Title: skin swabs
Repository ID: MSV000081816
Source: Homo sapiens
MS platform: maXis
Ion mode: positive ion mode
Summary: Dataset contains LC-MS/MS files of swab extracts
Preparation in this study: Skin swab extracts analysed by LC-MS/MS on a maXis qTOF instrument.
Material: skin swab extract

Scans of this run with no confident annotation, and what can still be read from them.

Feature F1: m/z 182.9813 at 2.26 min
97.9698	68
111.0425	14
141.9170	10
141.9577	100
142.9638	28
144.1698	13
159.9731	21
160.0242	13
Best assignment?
Reads as inorganic or metal-containing ion. This scan alone may not settle the call. Confidence 0.78.

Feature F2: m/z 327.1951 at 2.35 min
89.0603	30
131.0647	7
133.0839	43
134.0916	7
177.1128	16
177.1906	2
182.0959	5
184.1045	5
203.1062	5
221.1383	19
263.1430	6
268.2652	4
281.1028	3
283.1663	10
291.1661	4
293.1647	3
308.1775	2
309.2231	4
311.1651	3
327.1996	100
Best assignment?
Ion formula probably C18H31O3S+. This scan alone may not settle the call. Confidence 0.65.
Annotated peaks: 327.1996 = precursor; 311.1651 = C17H27O3S+; 263.1430 = C16H23OS+
Ranked candidates for C18H30O3S [M+H]+: 23% Dodecylbenzenesulfonic acid, CCCCCCCCCCCCc1ccc(S(=O)(=O)O)cc1; 77% other

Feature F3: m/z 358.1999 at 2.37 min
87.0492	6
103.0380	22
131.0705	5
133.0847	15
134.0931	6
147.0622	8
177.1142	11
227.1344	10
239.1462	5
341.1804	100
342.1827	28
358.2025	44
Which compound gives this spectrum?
Ion formula probably C21H28NO4+. This scan alone may not settle the call.

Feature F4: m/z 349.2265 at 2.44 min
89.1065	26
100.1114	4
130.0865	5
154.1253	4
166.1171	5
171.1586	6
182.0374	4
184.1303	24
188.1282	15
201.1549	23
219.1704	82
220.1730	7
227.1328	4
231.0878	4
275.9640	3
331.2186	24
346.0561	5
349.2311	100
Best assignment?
Neutral losses: H2O to 331.2186. Low-mass fragments fit 100.1114 C6H14N+, 89.1065 C4H13N2+. Ranked ion formulas (unconfirmed): C15H33N4O3S+, score 0.49.

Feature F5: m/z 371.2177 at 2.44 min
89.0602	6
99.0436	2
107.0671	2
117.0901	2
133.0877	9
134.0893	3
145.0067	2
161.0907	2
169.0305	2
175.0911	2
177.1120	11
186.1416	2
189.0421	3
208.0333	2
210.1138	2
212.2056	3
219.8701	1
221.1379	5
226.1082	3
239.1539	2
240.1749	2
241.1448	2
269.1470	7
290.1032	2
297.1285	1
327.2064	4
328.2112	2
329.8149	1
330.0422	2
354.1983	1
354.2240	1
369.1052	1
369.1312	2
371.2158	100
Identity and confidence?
Ion formula probably C21H32NaO4+. Another ion of the same compound would help confirm this.

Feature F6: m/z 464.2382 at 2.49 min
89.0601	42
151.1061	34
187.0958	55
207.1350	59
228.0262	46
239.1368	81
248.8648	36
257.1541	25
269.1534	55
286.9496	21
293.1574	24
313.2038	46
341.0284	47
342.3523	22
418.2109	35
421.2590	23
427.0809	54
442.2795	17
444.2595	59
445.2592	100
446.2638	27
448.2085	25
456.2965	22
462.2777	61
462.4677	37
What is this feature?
Low-mass fragments fit 151.1061 C5H15N2O3+, 89.0601 C4H9O2+. Often a marker: 89.0601 (polyethylene glycol unit); isomers are possible.

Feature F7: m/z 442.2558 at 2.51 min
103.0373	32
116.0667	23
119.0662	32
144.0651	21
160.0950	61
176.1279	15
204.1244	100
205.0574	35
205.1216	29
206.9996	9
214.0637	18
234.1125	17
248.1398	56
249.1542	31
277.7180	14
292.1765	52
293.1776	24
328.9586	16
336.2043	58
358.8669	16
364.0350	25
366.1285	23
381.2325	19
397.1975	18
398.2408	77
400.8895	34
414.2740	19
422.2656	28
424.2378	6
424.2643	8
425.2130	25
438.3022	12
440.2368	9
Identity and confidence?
Neutral losses: C2H7N to 397.1975. Low-mass fragments fit 103.0373 C4H7O3+.

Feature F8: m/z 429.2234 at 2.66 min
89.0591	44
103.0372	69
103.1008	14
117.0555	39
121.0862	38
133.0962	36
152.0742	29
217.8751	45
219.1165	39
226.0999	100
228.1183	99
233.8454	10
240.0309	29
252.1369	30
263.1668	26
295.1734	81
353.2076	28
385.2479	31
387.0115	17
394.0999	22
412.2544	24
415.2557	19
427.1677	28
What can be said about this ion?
[2M+Na]+ of C9H17NO4; a weak lead is 3-hydroxypropionyl leucine, CC(C)CC(NC(=O)CCO)C(=O)O or something close to it. Another ion of the same compound would help confirm this. Confidence 0.53.
Annotated peaks: 295.1734 = C13H27O7+; 263.1668 = C16H23O3+; 228.1183 = C9H19NNaO4+; 133.0962 = C5H13N2O2+; 121.0862 = C5H13O3+; 117.0555 = C5H9O3+; 103.0372 = C4H7O3+; 89.0591 = C4H9O2+

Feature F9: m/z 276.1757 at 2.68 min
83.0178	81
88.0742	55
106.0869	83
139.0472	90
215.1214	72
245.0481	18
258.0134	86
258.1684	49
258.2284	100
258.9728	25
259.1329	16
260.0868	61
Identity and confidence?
Low-mass fragments fit 106.0869 C4H12NO2+, 88.0742 C4H10NO+.

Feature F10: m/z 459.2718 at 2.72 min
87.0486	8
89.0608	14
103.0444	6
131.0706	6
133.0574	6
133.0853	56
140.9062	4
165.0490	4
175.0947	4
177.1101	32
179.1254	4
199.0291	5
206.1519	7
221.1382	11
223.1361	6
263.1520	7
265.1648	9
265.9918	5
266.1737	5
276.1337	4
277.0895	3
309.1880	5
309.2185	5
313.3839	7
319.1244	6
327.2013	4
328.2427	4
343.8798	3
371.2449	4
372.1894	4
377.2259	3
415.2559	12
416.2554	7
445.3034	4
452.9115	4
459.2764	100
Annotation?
Ion formula probably C20H44O9P+. Confidence 0.58.
Annotated peaks: 459.2764 = precursor; 371.2449 = C20H35O6+; 309.2185 = C15H34O4P+; 265.1648 = C12H25O6+; 221.1382 = C10H21O5+; 177.1101 = C8H17O4+; 175.0947 = C8H15O4+; 133.0853 = C6H13O3+; 131.0706 = C6H11O3+; 89.0608 = C4H9O2+
Ranked candidates for C20H43O9P [M+H]+: 38% CCCCCCCCCCOCCOCCOCCOCCOCCOP(=O)(O)O; 62% other

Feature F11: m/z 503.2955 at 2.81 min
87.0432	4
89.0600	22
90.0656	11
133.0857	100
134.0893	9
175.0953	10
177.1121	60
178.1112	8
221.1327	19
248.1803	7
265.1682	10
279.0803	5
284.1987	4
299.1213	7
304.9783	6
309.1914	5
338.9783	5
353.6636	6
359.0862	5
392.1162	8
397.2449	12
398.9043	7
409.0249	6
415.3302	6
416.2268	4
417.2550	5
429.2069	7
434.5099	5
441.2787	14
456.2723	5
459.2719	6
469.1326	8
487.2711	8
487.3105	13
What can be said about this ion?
Low-mass fragments fit 89.0600 C4H9O2+. Often a marker: 89.0600 (polyethylene glycol unit); isomers are possible. Ranked ion formulas (unconfirmed): C24H43N2O9+, score 0.09.

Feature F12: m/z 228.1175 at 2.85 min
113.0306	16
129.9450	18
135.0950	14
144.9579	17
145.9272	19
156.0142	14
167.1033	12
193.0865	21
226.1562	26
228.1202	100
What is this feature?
Ion formula probably C9H19NNaO4+. Another ion of the same compound would help confirm this. Some main peaks are unassigned, so the spectrum may be mixed.

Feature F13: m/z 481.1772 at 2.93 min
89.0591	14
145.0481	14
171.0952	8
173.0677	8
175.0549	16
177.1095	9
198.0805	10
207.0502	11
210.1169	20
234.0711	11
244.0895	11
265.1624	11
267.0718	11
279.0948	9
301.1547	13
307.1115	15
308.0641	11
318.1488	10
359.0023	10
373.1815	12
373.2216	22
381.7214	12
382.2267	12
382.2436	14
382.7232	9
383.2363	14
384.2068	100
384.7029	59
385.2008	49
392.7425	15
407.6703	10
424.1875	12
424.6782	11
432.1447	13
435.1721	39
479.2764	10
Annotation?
Neutral losses: CH2O2 to 435.1721. Low-mass fragments fit 89.0591 C4H9O2+.

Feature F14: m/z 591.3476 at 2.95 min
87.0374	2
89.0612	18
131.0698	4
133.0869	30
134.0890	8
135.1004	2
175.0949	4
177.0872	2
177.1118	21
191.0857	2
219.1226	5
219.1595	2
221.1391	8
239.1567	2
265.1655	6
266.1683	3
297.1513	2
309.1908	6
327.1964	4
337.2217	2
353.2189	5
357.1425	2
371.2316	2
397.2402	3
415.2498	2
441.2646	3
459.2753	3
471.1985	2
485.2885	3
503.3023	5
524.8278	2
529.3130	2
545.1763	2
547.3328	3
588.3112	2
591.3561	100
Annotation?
Low-mass fragments fit 135.1004 C6H15O3+, 89.0612 C4H9O2+. Often a marker: 89.0612 (polyethylene glycol unit); isomers are possible.

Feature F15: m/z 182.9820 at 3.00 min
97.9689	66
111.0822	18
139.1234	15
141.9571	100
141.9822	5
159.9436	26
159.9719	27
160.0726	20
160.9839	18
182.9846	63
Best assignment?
Reads as inorganic or metal-containing ion. This scan alone may not settle the call. Confidence 0.78.

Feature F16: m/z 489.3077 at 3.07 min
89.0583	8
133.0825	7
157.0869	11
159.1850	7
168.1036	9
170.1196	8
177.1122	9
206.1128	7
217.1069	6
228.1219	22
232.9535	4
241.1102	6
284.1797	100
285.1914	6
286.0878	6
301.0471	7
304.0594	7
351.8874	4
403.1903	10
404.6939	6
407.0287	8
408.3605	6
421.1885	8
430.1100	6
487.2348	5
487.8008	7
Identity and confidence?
Low-mass fragments fit 159.1850 C9H23N2+, 89.0583 C4H9O2+.
